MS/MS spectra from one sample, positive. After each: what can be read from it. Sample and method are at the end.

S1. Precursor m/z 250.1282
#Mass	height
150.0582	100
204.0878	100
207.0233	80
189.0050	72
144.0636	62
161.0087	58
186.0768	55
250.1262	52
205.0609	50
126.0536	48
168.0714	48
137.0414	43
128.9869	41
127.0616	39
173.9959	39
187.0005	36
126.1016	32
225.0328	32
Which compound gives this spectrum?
Best ion formula, uncertain: C10H20NO6+. This scan alone may not settle the call. Much of the strong signal is not assigned to this ion. Eluted at 1.4 min.

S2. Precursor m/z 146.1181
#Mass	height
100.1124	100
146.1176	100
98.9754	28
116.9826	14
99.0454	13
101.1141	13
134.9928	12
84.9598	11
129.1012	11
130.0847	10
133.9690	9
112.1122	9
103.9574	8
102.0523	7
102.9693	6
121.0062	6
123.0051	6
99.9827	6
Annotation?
Best ion formula, uncertain: C7H16NO2+. Eluted at 1.7 min.

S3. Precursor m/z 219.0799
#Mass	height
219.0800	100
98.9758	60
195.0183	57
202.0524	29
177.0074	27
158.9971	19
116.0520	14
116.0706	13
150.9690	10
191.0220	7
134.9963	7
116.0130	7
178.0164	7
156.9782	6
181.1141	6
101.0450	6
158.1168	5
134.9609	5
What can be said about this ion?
Best ion formula, uncertain: C8H15N2O3S+. The call may need more than this one scan. Eluted at 1.9 min.

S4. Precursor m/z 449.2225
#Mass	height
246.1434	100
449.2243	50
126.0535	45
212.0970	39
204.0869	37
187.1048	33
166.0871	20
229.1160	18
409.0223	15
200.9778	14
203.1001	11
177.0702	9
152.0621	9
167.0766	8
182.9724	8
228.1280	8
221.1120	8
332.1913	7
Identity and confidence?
The ion is C18H33N4O9+. This scan alone may not settle the call. Eluted at 1.9 min.

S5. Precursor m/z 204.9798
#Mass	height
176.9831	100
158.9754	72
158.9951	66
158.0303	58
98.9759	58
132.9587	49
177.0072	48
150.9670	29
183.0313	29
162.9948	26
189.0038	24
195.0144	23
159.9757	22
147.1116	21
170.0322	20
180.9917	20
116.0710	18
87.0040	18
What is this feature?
Likely inorganic or metal-containing ion. This scan alone may not settle the call. Estimated probability 0.78. Eluted at 2.0 min.

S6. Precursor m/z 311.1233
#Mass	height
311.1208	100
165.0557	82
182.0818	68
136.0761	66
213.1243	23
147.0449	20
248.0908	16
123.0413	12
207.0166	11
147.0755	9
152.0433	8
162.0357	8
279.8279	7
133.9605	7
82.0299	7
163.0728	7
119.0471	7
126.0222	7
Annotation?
Low-mass fragments fit 136.0761 C8H10NO+. Eluted at 2.0 min.

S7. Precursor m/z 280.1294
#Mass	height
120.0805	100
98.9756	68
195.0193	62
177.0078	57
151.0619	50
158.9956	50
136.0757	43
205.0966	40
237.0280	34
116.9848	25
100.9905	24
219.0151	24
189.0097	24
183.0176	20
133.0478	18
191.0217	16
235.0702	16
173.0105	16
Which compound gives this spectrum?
Neutral losses: C2H5NO2 to 205.0966. Low-mass fragments fit 136.0757 C8H10NO+, 120.0805 C8H10N+. Eluted at 2.0 min.

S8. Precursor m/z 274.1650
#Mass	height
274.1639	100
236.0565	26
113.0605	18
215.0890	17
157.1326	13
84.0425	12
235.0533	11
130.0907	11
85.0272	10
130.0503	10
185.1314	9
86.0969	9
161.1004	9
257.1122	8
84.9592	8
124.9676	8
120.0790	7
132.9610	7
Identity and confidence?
Low-mass fragments fit 130.0503 C5H8NO3+, 113.0605 C6H9O2+, 86.0969 C5H12N+. Eluted at 2.1 min.

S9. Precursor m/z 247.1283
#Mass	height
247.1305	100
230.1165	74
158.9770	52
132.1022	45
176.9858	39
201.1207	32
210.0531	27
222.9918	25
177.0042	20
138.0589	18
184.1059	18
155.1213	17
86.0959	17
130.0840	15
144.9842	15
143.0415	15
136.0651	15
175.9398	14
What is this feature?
Low-mass fragments fit 132.1022 C6H14NO2+, 86.0959 C5H12N+. Eluted at 2.2 min.

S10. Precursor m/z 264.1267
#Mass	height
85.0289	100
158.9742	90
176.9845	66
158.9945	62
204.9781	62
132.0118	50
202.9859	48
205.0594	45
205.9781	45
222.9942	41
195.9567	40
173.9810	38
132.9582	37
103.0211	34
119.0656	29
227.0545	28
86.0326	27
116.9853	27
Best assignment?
Low-mass fragments fit 85.0289 C4H5O2+. Eluted at 2.3 min.

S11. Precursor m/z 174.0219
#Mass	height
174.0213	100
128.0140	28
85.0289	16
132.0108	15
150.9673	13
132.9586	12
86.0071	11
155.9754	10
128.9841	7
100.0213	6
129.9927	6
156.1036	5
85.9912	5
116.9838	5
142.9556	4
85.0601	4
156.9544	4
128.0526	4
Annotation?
Best ion formula, uncertain: C6H8NO3S+. Eluted at 2.4 min.

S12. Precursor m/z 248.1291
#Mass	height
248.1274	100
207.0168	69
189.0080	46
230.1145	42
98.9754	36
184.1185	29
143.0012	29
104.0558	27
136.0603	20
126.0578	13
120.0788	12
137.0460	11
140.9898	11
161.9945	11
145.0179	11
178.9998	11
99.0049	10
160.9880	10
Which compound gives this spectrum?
Unassigned. Eluted at 2.4 min.

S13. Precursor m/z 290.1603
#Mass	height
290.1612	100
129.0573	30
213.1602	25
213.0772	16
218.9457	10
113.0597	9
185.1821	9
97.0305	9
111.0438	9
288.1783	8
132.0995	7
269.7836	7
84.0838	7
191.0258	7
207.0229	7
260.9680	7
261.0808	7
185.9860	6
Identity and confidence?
Best ion formula, uncertain: C13H24NO6+. The call may need more than this one scan. Eluted at 2.5 min.

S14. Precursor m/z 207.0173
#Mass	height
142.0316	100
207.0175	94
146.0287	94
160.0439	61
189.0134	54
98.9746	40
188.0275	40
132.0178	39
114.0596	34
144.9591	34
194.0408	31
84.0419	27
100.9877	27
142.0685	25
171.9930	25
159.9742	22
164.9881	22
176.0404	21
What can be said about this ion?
No confident match or formula. Eluted at 2.5 min.

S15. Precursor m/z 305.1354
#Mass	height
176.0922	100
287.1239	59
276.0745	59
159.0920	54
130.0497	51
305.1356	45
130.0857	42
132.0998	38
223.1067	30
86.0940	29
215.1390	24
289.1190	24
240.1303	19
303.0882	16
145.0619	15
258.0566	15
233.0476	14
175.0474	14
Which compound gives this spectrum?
Neutral losses: H2O to 287.1239, C5H7NO3 to 176.0922. Low-mass fragments fit 130.0497 C5H8NO3+. Eluted at 2.6 min.

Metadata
MS platform: maXis
This injection: run type: pooled QC
Dataset: CalTech murine model autism study
Accession: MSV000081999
